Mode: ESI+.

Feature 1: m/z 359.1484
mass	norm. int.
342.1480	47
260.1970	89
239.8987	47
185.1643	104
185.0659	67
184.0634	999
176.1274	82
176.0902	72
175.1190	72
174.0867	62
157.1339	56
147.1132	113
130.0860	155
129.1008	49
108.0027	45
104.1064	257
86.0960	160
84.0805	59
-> Small ions: 174.0867 C6H12N3O3+, 130.0860 C6H12NO2+, 104.1064 C5H14NO+, 86.0960 C5H12N+, 84.0805 C5H10N+. Tentative formulas, best first: C15H24ClN4O4+ 0.13. tR 108 s.

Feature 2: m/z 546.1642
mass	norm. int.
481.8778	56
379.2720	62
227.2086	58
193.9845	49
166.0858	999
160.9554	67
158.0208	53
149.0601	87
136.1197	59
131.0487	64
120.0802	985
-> Small ions: 166.0858 C9H12NO2+, 120.0802 C8H10N+. tR 129 s.

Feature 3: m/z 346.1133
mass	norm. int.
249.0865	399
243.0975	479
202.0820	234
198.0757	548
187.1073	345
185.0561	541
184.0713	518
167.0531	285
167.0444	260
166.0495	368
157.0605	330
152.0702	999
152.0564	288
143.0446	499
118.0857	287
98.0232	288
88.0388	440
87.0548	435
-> Neutral losses: C6H12O6 to 166.0495. Small ions: 157.0605 C6H9N2O3+, 152.0702 C8H10NO2+, 143.0446 C5H7N2O3+, 118.0857 C5H12NO2+, 98.0232 C4H4NO2+, 88.0388 C3H6NO2+, 87.0548 C3H7N2O+. tR 162 s.

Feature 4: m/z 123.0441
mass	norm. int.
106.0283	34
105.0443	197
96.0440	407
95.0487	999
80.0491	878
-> Likely formula C7H6O2 ([M+H]+, ion C7H7O2+). tR 162 s.

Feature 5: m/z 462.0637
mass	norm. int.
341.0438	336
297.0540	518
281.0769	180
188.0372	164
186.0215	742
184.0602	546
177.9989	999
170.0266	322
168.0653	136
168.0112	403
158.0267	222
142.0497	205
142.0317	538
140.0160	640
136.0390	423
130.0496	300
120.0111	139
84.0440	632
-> Small ions: 168.0653 C8H10NO3+, 142.0497 C6H8NO3+, 130.0496 C5H8NO3+, 84.0440 C4H6NO+. tR 172 s.

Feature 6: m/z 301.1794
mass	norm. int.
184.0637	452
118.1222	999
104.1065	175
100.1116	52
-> Small ions: 118.1222 C6H16NO+, 104.1065 C5H14NO+, 100.1116 C6H14N+. tR 107 s.

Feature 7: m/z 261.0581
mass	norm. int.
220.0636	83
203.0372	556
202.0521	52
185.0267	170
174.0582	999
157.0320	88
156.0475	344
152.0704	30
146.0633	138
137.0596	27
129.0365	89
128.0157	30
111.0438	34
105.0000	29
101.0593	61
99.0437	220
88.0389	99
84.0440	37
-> Small ions: 101.0593 C5H9O2+, 99.0437 C5H7O2+, 88.0389 C3H6NO2+. tR 117 s.

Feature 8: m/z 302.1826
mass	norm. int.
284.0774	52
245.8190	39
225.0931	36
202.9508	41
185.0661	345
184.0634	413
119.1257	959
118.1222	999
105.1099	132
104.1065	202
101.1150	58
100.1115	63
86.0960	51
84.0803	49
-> Small ions: 118.1222 C6H16NO+, 104.1065 C5H14NO+, 100.1115 C6H14N+, 86.0960 C5H12N+. tR 108 s.

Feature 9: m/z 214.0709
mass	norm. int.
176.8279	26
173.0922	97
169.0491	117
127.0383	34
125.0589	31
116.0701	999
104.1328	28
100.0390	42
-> Tentative composition C9H12NO5+. tR 121 s.
Peaks:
169.0491: C8H9O4+ (CH3NO lost)
116.0701: C5H10NO2+ (C4H2O3 lost)
100.0390: C4H6NO2+ (C5H6O3 lost)

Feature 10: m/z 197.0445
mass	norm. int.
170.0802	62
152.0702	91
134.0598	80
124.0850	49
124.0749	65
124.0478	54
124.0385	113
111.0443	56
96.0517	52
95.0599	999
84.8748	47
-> Tentative composition C9H9O5+. Another ion of the same compound would help confirm this. Much of the strong signal is not assigned to this ion. tR 120 s.

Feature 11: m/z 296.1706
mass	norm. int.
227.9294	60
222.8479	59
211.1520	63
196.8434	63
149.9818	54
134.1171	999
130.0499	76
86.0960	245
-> Tentative composition C12H26NO7+. tR 109 s.
Peaks:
134.1171: C6H16NO2+ (C6H10O5 lost)
130.0499: C5H8NO3+ (C7H18O4 lost)
86.0960: C5H12N+

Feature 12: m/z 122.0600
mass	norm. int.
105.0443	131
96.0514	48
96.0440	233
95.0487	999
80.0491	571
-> Likely formula C7H7NO ([M+H]+, ion C7H8NO+). tR 120 s.
Candidates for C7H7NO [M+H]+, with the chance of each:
3-acetylpyridine, CC(=O)c1cccnc1: 0.33
something else: 0.67
Peaks:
96.0440: C5H6NO+ (C2H2 lost)
95.0487: C6H7O+ (HCN lost)
80.0491: C5H6N+ (C2H2O lost)

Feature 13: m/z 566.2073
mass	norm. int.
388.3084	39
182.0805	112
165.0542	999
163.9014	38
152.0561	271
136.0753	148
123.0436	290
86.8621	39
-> Small ions: 136.0753 C8H10NO+, 123.0436 C7H7O2+. tR 163 s.

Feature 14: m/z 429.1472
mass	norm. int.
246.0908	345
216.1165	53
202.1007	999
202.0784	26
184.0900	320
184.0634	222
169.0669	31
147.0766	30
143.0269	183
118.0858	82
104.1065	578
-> Small ions: 118.0858 C5H12NO2+, 104.1065 C5H14NO+. tR 108 s.

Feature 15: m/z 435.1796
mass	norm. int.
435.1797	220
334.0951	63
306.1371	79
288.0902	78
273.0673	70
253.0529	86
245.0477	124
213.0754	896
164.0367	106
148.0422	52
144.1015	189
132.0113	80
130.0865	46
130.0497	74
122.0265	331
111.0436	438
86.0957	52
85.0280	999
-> Small ions: 144.1015 C7H14NO2+, 130.0497 C5H8NO3+, 111.0436 C6H7O2+, 86.0957 C5H12N+, 85.0280 C4H5O2+. tR 113 s.

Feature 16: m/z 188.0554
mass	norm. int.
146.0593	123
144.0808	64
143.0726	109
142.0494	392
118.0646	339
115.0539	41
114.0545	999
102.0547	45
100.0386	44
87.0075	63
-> Likely formula C7H9NO5 ([M+H]+, ion C7H10NO5+). Likely class: Carboxylic acids and derivatives. tR 166 s.
Peaks:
142.0494: C6H8NO3+ (CH2O2 lost)
114.0545: C5H8NO2+ (C2H2O3 lost)
102.0547: C4H8NO2+ (C3H2O3 lost)
100.0386: C4H6NO2+ (C3H4O3 lost)
87.0075: C3H3O3+ (C4H7NO2 lost)

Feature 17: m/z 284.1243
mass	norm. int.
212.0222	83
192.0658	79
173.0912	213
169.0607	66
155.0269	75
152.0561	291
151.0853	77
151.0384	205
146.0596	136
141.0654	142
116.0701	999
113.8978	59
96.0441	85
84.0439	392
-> [M+H]+ of C12H17N3O5; a weak lead is O=C1CCC(C(=O)NCC(=O)N2CCCC2C(=O)O)N1 or something close to it. Likely class: Polypeptides. tR 121 s.
Candidates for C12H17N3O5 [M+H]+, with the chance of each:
O=C1CCC(C(=O)NCC(=O)N2CCCC2C(=O)O)N1: 0.63
something else: 0.37
Peaks:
192.0658: C10H10NO3+ (C2H8N2O2 lost)
173.0912: C7H13N2O3+ (C5H5NO2 lost)
169.0607: C7H9N2O3+ (C5H9NO2 lost)
151.0853: C8H11N2O+ (C4H7NO4 lost)
151.0384: C8H7O3+ (C4H11N3O2 lost)
146.0596: C9H8NO+ (C3H10N2O4 lost)
141.0654: C6H9N2O2+ (C6H9NO3 lost)
116.0701: C5H10NO2+ (C7H8N2O3 lost)
96.0441: C5H6NO+ (C7H12N2O4 lost)
84.0439: C4H6NO+

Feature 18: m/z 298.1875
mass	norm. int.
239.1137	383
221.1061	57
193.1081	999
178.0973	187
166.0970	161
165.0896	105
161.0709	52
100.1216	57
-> Tentative composition C13H24N5O3+. tR 143 s.
Candidates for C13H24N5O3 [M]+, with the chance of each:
Diphthamide, C[N+](C)(C)C(CCc1nc(CC(N)C(=O)O)c[nH]1)C(N)=O: 0.26
something else: 0.74
Peaks:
239.1137: C10H15N4O3+ (C3H9N lost)
193.1081: C9H13N4O+ (C4H11NO2 lost)
178.0973: C9H12N3O+ (C4H12N2O2 lost)
166.0970: C8H12N3O+ (C5H12N2O2 lost)
165.0896: C10H13O2+ (C3H11N5O lost)
161.0709: C9H9N2O+ (C4H15N3O2 lost)

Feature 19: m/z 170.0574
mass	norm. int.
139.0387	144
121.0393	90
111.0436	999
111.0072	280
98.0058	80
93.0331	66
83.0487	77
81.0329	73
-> Small ions: 139.0387 C7H7O3+, 111.0436 C6H7O2+, 111.0072 C5H3O3+, 93.0331 C6H5O+, 81.0329 C5H5O+. Tentative formulas, best first: C4H13NO4P+ 0.09. tR 127 s.

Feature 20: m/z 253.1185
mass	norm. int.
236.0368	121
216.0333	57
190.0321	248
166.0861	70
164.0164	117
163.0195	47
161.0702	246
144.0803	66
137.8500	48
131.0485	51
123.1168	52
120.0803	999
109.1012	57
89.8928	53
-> Likely formula C12H16N2O4 ([M+H]+, ion C12H17N2O4+). tR 130 s.
Peaks:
166.0861: C9H12NO2+ (C3H5NO2 lost)
161.0702: C9H9N2O+ (C3H8O3 lost)
144.0803: C10H10N+ (C2H7NO4 lost)
131.0485: C9H7O+ (C3H10N2O3 lost)
123.1168: C9H15+ (C3H2N2O4 lost)
120.0803: C8H10N+ (C4H7NO4 lost)
109.1012: C8H13+ (C4H4N2O4 lost)

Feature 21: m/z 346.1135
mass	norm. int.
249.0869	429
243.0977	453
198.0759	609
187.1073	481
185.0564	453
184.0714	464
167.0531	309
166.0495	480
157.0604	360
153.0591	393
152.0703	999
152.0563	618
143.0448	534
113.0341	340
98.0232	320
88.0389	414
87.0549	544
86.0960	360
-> Neutral losses: C6H12O6 to 166.0495. Small ions: 157.0604 C6H9N2O3+, 152.0703 C8H10NO2+, 143.0448 C5H7N2O3+, 113.0341 C4H5N2O2+, 98.0232 C4H4NO2+, 88.0389 C3H6NO2+, 87.0549 C3H7N2O+, 86.0960 C5H12N+. tR 112 s.

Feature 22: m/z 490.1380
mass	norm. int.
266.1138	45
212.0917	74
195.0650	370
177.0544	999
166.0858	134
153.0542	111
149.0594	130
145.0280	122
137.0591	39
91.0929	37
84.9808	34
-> Small ions: 166.0858 C9H12NO2+, 153.0542 C8H9O3+. Tentative formulas, best first: C23H25ClN3O7+ 0.20. tR 167 s.

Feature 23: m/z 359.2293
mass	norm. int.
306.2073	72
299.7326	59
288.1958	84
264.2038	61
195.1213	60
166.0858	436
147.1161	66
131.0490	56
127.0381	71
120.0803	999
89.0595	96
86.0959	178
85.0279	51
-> Tentative composition C16H31N4O5+. This spectrum alone may not be enough to confirm it. tR 129 s.
Peaks:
195.1213: C8H19O5+ (C8H12N4 lost)
166.0858: C9H12NO2+ (C7H19N3O3 lost)
147.1161: C11H15+
131.0490: C9H7O+
127.0381: C6H7O3+
120.0803: C8H10N+
89.0595: C4H9O2+
86.0959: C5H12N+
85.0279: C4H5O2+

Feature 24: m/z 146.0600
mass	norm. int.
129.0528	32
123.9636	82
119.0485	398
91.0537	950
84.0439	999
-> The ion is C9H8NO+. tR 125 s.
Peaks:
119.0485: C8H7O+ (HCN lost)
91.0537: C7H7+ (C2HNO lost)

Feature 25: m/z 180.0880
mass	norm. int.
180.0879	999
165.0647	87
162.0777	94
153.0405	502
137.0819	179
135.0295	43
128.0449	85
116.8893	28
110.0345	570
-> Tentatively CN(C)c1nc2nc[nH]c2c(=O)[nH]1 (C7H9N5O, [M+H]+). Likely class: Imidazopyrimidines. tR 166 s.
Candidates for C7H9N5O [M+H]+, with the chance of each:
CN(C)c1nc2nc[nH]c2c(=O)[nH]1: 0.62
something else: 0.38
Peaks:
180.0879: C7H10N5O+ precursor
165.0647: C6H7N5O+•
162.0777: C7H8N5+ (H2O lost)
137.0819: C6H9N4+ (HNCO lost)
135.0295: C5H3N4O+ (C2H7N lost)
110.0345: C4H4N3O+ (C3H6N2 lost)

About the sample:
Organism or sample type: Sorghum bicolor
Mass spectrometer: Orbitrap Fusion
Preparation in this study: Roots ground under dry ice, methanol-chloroform-water extraction, polar phase concentrated 5x; Acquity HSS T3 UPLC, water/acetonitrile with formic acid, Orbitrap Fusion, positive ESI, data-dependent HCD MS2.
Strain: accession PI29
Method: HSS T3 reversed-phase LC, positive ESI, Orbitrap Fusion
Material: root
Dataset: Sorghum Root Metabolomics
Tags: Sorghum, root, plant
